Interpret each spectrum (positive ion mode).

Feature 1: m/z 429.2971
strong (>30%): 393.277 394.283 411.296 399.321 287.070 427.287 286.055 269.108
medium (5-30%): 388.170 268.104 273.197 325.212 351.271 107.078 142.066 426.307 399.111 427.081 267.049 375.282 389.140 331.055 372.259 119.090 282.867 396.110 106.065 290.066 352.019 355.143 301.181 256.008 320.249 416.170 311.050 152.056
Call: Ion formula probably C27H41O4+. This spectrum alone may not be enough to confirm it. Some main peaks are unassigned, so the spectrum may be mixed. It comes off at 1127 s.

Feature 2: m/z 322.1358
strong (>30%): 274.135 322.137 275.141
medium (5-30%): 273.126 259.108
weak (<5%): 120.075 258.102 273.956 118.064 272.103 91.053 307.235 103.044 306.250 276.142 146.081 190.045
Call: Ion formula probably C19H20N3S+. It comes off at 1139 s.

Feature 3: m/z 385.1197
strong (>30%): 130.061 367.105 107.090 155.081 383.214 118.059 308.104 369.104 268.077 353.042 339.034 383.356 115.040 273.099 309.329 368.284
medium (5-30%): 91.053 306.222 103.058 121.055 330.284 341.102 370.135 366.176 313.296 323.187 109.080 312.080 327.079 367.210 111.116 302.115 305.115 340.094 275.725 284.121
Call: Precursor loses H2O to 367.105, CH3NO to 340.094. By mass alone: 111.116 C8H15+. It comes off at 1143 s.

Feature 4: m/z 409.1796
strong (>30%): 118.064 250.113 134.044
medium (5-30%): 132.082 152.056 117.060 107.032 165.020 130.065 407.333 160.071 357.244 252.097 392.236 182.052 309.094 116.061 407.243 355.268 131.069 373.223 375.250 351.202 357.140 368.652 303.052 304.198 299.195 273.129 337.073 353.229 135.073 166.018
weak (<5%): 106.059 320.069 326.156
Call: Ranked ion formulas (unconfirmed): C20H29N2O5S+ (82% of fragment height). It comes off at 1157 s.

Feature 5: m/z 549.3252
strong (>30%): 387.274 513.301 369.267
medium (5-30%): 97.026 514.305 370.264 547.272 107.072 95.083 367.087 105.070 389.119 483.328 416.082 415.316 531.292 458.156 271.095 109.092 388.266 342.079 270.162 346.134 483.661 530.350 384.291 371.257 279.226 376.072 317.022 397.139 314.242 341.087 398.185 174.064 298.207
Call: Precursor loses 2 H2O to 513.301, C6H10O5 to 387.274. It comes off at 1158 s.

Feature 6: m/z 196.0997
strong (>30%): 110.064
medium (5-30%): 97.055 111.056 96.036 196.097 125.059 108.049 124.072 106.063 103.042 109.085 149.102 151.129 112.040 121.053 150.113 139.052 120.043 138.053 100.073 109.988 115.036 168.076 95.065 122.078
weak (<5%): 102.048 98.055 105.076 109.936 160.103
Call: By mass alone: 112.040 C5H6NO2+. It comes off at 1171 s.

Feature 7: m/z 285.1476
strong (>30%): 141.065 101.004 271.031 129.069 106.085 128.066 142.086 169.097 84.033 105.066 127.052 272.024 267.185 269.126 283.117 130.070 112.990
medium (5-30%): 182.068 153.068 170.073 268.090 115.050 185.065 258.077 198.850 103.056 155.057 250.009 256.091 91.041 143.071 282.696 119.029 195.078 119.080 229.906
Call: By mass alone: 119.080 C4H11N2O2+, 106.085 C4H12NO2+. It comes off at 1184 s.

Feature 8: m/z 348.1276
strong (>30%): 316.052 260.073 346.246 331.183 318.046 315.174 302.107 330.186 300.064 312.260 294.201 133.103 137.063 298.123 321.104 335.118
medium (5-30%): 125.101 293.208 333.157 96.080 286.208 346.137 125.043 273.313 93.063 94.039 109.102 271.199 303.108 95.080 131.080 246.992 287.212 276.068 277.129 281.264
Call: Ion formula probably C18H19N3NaO3+. Another ion of the same compound would help confirm this. Some main peaks are unassigned, so the spectrum may be mixed. It comes off at 1198 s.

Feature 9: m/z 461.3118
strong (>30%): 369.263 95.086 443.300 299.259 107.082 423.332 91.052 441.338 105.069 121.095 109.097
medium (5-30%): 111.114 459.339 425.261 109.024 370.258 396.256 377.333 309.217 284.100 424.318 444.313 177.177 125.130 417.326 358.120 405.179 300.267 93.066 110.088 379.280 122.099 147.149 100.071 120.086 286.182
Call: Precursor loses H2O to 443.300, C6H10O5 to 299.259. By mass alone: 147.149 C7H19N2O+, 111.114 C8H15+. Ranked ion formulas (unconfirmed): C25H41N4O4+ (74% of fragment height). It comes off at 1208 s.

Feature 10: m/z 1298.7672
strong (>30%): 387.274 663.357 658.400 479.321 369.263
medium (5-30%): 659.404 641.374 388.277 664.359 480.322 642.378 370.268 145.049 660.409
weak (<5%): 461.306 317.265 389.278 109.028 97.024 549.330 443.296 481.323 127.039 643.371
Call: Ion formula probably C60H116NO28+. Another ion of the same compound would help confirm this. Some main peaks are unassigned, so the spectrum may be mixed. It comes off at 1209 s.

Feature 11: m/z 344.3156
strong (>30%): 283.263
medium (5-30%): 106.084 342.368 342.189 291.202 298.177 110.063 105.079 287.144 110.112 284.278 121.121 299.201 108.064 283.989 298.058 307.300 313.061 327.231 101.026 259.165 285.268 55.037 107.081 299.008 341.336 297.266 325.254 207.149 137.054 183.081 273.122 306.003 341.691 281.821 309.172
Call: By mass alone: 108.064 C3H10NO3+, 106.084 C4H12NO2+. Ranked ion formulas (unconfirmed): C20H42NO3+ (32% of fragment height). It comes off at 1213 s.

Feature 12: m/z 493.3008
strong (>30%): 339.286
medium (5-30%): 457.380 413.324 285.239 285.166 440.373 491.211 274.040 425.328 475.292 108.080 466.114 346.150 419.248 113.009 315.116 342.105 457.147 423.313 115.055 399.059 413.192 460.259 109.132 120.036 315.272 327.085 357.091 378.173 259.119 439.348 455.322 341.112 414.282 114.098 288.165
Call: Precursor loses H2O to 475.292. It comes off at 1218 s.

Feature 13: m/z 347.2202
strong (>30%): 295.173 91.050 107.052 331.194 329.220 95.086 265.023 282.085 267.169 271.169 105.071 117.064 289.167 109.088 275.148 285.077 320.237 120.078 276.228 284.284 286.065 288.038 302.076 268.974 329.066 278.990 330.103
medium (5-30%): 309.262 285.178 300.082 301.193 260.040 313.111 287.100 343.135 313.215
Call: Ion formula probably C21H31O4+. Another ion of the same compound would help confirm this. Some main peaks are unassigned, so the spectrum may be mixed. It comes off at 1222 s.

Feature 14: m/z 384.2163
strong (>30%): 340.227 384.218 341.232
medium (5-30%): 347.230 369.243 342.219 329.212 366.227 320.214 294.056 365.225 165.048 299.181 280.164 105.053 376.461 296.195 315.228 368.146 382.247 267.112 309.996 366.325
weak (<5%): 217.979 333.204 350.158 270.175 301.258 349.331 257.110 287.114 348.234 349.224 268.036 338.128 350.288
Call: C18H35NNaO4S+; most likely C18H35NO4S as [M+Na]+. No structure assigned. Another ion of the same compound would help confirm this. Estimated probability 0.87. It comes off at 1228 s.
Peak assignments: m/z 384.218 C18H35NNaO4S+ precursor; m/z 340.227 C17H35NNaO2S+ loss of CO2; m/z 105.053 C4H9O3+

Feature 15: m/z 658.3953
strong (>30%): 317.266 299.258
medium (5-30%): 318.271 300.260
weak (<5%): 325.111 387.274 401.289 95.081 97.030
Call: Ion formula probably C30H60NO14+. It comes off at 1252 s.
Peak assignments: m/z 317.266 C18H37O4+; m/z 299.258 C18H35O3+

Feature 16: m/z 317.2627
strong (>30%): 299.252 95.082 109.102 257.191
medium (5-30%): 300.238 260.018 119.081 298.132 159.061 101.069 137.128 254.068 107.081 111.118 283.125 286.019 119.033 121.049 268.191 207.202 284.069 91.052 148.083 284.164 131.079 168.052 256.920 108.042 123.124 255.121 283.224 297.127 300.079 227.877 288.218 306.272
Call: Precursor loses H2O to 299.252. By mass alone: 111.118 C8H15+, 109.102 C8H13+, 101.069 C4H9N2O+. It comes off at 1254 s.

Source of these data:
Organism or sample type: Bacteria (unidentified marine isolate)
MS platform: micrOTOF-Q II
Study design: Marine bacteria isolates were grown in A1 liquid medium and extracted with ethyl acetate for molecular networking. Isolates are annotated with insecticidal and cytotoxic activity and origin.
Sample: method: C18 reverse phase, ESI positive, micrOTOF-Q II; medium: A1 liquid medium; extract: ethyl acetate; insecticidal activity class: C; material: bacterial culture extract
Project: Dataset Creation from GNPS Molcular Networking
